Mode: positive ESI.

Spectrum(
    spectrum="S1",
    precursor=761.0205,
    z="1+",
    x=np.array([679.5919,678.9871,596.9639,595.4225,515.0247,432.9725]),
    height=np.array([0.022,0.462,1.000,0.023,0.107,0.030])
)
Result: Probably not a sample metabolite as such: salt cluster ion, C18H27O18Na10+. This scan alone may not settle the call. (p = 0.84). Retention 170 s.

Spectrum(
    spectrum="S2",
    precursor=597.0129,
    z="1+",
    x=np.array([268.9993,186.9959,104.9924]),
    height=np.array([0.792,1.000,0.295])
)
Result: Probably not a sample metabolite as such: salt cluster ion, C14H21O14Na8+. (p = 0.94). Retention 168 s.

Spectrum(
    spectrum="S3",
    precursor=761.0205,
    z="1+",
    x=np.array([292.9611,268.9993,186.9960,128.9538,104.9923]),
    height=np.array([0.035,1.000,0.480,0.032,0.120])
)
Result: Probably not a sample metabolite as such: salt cluster ion, C18H27O18Na10+. (p = 0.85). Retention 170 s.

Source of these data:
Organism: Homo sapiens
MS platform: LTQ Velos ETD
Run details: material: cerebrospinal fluid; clinical group: reference population (no known metabolic disease); method: lipidomics LC-MS/MS positive mode
Dataset: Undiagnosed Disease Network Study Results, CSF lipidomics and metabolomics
